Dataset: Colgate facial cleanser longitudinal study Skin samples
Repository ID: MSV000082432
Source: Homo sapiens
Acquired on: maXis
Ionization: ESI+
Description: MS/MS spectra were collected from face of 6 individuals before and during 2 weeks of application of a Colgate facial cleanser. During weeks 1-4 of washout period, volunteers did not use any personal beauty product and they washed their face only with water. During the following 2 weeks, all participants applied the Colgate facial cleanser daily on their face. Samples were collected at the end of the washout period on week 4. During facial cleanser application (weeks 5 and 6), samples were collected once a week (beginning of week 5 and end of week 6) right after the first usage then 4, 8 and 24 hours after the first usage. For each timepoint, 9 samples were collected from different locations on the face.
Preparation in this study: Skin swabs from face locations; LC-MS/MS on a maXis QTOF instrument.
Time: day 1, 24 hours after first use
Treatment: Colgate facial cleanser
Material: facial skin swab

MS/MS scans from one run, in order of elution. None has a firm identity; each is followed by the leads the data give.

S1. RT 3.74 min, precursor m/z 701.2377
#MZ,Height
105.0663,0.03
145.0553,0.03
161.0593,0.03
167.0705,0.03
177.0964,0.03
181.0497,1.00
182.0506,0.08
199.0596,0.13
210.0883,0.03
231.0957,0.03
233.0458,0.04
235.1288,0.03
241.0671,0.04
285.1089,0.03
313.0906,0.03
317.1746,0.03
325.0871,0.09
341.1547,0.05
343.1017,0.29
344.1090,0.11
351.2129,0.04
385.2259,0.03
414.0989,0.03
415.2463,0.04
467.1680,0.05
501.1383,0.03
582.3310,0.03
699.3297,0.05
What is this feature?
Likely formula C35H40O15 ([M+H]+, ion C35H41O15+).
Ranked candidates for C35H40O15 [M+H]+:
  COc1cc(C2OCC3C(c4ccc(OC5OC(COC(=O)c6cc(OC)c(O)c(OC)c6)C(O)C(O)C5O)c(OC)c4)OCC23)ccc1O (in silico) 0.19
  other 0.81
Annotated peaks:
  467.1680 C26H27O8+
  415.2463 C25H35O5+
  343.1017 C15H19O9+
  341.1547 C24H21O2+
  325.0871 C22H13O3+
  199.0596 C9H11O5+
  181.0497 C9H9O4+

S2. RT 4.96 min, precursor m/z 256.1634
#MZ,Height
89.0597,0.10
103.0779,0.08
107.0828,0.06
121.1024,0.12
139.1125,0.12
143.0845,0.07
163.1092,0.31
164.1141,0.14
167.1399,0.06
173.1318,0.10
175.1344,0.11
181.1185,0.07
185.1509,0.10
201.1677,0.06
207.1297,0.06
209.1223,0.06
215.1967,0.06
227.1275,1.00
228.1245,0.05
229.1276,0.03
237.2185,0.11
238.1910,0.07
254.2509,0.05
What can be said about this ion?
Fragments with one fitting formula: 89.0597 C4H9O2+.

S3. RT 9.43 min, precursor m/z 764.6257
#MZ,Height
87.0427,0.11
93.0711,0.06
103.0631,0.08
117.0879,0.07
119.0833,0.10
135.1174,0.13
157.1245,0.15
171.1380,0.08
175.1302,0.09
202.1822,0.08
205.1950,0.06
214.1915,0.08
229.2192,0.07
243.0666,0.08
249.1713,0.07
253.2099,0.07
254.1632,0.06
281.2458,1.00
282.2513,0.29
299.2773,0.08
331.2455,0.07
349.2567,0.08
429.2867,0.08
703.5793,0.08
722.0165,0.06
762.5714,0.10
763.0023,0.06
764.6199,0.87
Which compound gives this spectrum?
Fragments with one fitting formula: 135.1174 C10H15+, 87.0427 C4H7O2+.

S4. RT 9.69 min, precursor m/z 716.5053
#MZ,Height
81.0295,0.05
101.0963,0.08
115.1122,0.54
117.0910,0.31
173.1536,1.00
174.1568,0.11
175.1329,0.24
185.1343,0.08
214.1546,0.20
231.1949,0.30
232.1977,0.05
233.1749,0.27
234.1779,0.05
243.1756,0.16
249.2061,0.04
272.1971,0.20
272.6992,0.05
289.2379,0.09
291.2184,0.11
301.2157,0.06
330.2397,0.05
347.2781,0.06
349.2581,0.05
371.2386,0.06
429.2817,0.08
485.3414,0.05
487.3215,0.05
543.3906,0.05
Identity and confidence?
Formula candidates: C42H70NO8+ (90% of fragment height).
